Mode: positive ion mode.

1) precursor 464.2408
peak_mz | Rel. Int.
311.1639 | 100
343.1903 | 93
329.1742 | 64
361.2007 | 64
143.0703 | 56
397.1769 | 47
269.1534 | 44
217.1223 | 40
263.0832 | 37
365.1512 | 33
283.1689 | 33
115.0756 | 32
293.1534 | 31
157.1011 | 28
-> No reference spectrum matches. Ranked ion formulas (unconfirmed): C21H39NO8P+ 0.68. If right, neutral C21H38NO8P, [M+H]+. Assuming C21H39NO8P+: assigned ions: 397.1769 C20H30O6P+, 365.1512 C19H26O5P+, 361.2007 C21H29O5+, 329.1742 C20H25O4+, 311.1639 C20H23O3+, 283.1689 C19H23O2+, 269.1534 C18H21O2+, 217.1223 C14H17O2+, 157.1011 C12H13+, 143.0703 C7H11O3+, 115.0756 C6H11O2+. Retention 8.8 min.

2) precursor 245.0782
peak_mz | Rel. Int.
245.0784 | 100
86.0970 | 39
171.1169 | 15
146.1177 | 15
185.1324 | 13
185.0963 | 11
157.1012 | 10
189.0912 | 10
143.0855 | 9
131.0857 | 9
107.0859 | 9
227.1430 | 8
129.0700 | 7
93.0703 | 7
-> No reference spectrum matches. Formula: undetermined. Small ions: 143.0855 C11H11+, 131.0857 C10H11+, 129.0700 C10H9+, 107.0859 C8H11+, 93.0703 C7H9+, 86.0970 C5H12N+. Possible markers: 86.0970 (leucine or isoleucine immonium). Retention 8.8 min.

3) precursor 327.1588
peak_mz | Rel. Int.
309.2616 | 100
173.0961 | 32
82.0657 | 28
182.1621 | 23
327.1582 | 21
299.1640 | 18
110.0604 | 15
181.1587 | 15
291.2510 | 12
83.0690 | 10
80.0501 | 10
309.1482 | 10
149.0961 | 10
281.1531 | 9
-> The ion is C20H23O4+. Possibly formed in the source. Some main peaks are unassigned, so the spectrum may be mixed. Retention 8.8 min.

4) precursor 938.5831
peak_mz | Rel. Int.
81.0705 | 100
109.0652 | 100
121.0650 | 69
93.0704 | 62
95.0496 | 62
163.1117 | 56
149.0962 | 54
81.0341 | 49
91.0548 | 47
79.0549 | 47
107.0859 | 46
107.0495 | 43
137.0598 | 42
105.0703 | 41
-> Ion C50H84NO15+, likely [M+NH4]+ of C50H80O15; structure open. (p = 0.82). Retention 8.9 min.
Peak assignments: 79.0549: C6H7+; 81.0341: C5H5O+; 81.0705: C6H9+; 91.0548: C7H7+; 93.0704: C7H9+; 95.0496: C6H7O+; 105.0703: C8H9+; 107.0495: C7H7O+; 107.0859: C8H11+; 109.0652: C7H9O+; 121.0650: C8H9O+; 137.0598: C8H9O2+; 149.0962: C10H13O+; 163.1117: C11H15O+

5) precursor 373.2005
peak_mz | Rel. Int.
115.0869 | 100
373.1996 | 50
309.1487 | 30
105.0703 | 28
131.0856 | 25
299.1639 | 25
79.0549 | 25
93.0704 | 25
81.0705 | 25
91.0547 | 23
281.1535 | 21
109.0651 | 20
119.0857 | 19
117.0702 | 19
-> Ion C22H29O5+, likely [M+H]+ of C22H28O5; structure open. (p = 0.75). Retention 8.9 min.
Peak assignments: 79.0549: C6H7+; 81.0705: C6H9+; 91.0547: C7H7+; 93.0704: C7H9+; 105.0703: C8H9+; 109.0651: C7H9O+; 117.0702: C9H9+; 119.0857: C9H11+; 131.0856: C10H11+; 281.1535: C19H21O2+ loss of C3H8O3; 299.1639: C19H23O3+ loss of C3H6O2; 309.1487: C20H21O3+ loss of C2H8O2; 373.1996: C22H29O5+ (precursor)

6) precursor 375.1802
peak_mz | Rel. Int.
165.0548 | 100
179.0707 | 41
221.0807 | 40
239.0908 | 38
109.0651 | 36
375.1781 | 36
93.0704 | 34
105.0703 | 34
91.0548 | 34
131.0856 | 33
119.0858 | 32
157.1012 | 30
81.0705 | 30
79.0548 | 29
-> Ion C21H27O6+, likely [M+H]+ of C21H26O6; structure open. (p = 0.83). Retention 8.9 min.
Peak assignments: 79.0548: C6H7+; 81.0705: C6H9+; 91.0548: C7H7+; 93.0704: C7H9+; 105.0703: C8H9+; 109.0651: C7H9O+; 119.0858: C9H11+; 131.0856: C10H11+; 157.1012: C12H13+; 165.0548: C9H9O3+; 179.0707: C10H11O3+; 221.0807: C12H13O4+; 239.0908: C12H15O5+; 375.1781: C21H27O6+ (precursor)

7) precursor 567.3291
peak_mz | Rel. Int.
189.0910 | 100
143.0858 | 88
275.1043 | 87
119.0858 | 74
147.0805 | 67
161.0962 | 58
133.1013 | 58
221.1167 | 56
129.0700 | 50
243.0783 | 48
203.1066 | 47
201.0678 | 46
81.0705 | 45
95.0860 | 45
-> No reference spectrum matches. Ranked ion formulas (unconfirmed): C27H52O10P+ 0.45; C32H48NaO7+ 0.28. Small ions: 143.0858 C11H11+, 133.1013 C10H13+, 129.0700 C10H9+, 119.0858 C9H11+, 95.0860 C7H11+, 81.0705 C6H9+. Retention 8.9 min.

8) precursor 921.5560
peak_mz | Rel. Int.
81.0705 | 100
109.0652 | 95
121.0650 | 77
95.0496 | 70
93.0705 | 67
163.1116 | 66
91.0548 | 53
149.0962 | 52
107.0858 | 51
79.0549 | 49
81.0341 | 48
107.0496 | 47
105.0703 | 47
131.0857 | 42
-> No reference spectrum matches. Formula: undetermined. Small ions: 163.1116 C11H15O+, 149.0962 C10H13O+, 131.0857 C10H11+, 121.0650 C8H9O+, 109.0652 C7H9O+, 107.0858 C8H11+, 107.0496 C7H7O+, 105.0703 C8H9+, 95.0496 C6H7O+, 93.0705 C7H9+, 91.0548 C7H7+, 81.0705 C6H9+, 81.0341 C5H5O+. Possible markers: 91.0548 (benzyl or tropylium). Retention 8.9 min.

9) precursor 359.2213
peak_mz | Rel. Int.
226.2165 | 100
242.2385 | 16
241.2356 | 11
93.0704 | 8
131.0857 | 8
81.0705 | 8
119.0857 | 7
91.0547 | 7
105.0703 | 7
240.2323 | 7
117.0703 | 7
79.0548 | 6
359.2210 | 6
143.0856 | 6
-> The ion is C22H31O4+. This scan alone may not settle the call. Some main peaks are unassigned, so the spectrum may be mixed. Retention 9.0 min.

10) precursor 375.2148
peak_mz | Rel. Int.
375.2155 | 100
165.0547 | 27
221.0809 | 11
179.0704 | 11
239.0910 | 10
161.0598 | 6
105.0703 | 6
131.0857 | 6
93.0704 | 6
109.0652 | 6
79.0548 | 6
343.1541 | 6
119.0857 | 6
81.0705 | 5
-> Ion C20H32NaO5+, likely [M+Na]+ of C20H32O5; structure open. Another ion of the same compound would help confirm this. (p = 0.83). Retention 9.0 min.
Peak assignments: 79.0548: C6H7+; 81.0705: C6H9+; 93.0704: C7H9+; 105.0703: C8H9+; 109.0652: C7H9O+; 119.0857: C9H11+; 131.0857: C10H11+; 161.0598: C10H9O2+; 165.0547: C9H9O3+; 179.0704: C10H11O3+; 221.0809: C12H13O4+; 239.0910: C12H15O5+; 375.2155: C20H32NaO5+ (precursor)

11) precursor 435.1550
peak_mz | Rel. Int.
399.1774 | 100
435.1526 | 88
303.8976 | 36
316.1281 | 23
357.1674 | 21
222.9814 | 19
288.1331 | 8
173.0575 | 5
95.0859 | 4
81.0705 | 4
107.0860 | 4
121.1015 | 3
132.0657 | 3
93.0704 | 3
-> Ion C21H29ClNaO6+, likely [M+Na]+ of C21H29ClO6; structure open. (p = 0.79). Retention 9.1 min.
Peak assignments: 95.0859: C7H11+; 173.0575: C9H10NaO2+; 316.1281: C16H21NaO5+•; 357.1674: C19H26NaO5+ loss of C2H3ClO; 399.1774: C21H28NaO6+ loss of HCl; 435.1526: C21H29ClNaO6+ (precursor)

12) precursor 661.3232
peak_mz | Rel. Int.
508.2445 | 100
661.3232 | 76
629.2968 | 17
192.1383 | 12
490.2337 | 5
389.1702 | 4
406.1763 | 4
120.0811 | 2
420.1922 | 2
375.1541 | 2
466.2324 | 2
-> Ion formula probably C36H45N4O8+. (p = 0.51). Retention 9.1 min.
Peak assignments: 192.1383: C12H18NO+; 490.2337: C28H32N3O5+; 508.2445: C28H34N3O6+; 629.2968: C35H41N4O7+ loss of CH4O; 661.3232: C36H45N4O8+ (precursor)

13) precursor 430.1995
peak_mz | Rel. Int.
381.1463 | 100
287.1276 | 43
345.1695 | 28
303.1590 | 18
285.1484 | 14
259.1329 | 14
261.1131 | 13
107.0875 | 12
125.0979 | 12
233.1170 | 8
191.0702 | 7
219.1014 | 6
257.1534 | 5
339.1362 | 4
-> Ion formula probably C21H33ClNO6+. (p = 0.59). Retention 9.1 min.
Peak assignments: 191.0702: C11H11O3+; 219.1014: C13H15O3+; 233.1170: C14H17O3+; 285.1484: C18H21O3+; 303.1590: C18H23O4+; 339.1362: C18H24ClO4+ loss of C3H9NO2; 381.1463: C20H26ClO5+ loss of CH7NO

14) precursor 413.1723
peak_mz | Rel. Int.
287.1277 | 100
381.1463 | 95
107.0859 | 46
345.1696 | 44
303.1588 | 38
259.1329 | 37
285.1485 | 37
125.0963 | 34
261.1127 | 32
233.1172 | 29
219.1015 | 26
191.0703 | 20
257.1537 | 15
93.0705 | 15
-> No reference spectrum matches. Ranked ion formulas (unconfirmed): C20H30O7P+ 0.79; C25H26NaO4+ 0.09. If right, neutral C20H29O7P, [M+H]+. Assuming C20H30O7P+: fragments: 381.1463 C19H26O6P+, 303.1588 C18H23O4+, 287.1277 C17H19O4+, 285.1485 C18H21O3+, 261.1127 C15H17O4+, 259.1329 C16H19O3+, 257.1537 C17H21O2+, 233.1172 C14H17O3+, 219.1015 C13H15O3+, 191.0703 C11H11O3+, 125.0963 C8H13O+, 107.0859 C8H11+, 93.0705 C7H9+. Precursor loses CH4O to 381.1463. Retention 9.1 min.

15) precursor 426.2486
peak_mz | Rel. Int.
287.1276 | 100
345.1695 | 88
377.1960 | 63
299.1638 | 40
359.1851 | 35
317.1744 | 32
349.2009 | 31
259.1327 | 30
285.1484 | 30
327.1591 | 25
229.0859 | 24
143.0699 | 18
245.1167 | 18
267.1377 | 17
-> Ion C22H36NO7+, likely [M+NH4]+ of C22H32O7; structure open. (p = 0.98). Retention 9.2 min.
Peak assignments: 143.0699: C7H11O3+; 229.0859: C14H13O3+; 299.1638: C19H23O3+; 317.1744: C19H25O4+; 327.1591: C20H23O4+ loss of C2H13NO3; 345.1695: C20H25O5+ loss of C2H11NO2; 349.2009: C20H29O5+ loss of C2H7NO2; 359.1851: C21H27O5+ loss of CH9NO2; 377.1960: C21H29O6+ loss of CH7NO

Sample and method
Source given for the study: Lingulodinium
Mass spectrometer: Q Exactive
Run details: setting: coastal pier, red tide bloom; method: positive mode; material: seawater dissolved organic matter (PPL extracted)
Project: Environmental Metabolomics from Red Tide, Spring 2020 at Scripps Pier (San Diego, Southern California), TOM + SSA
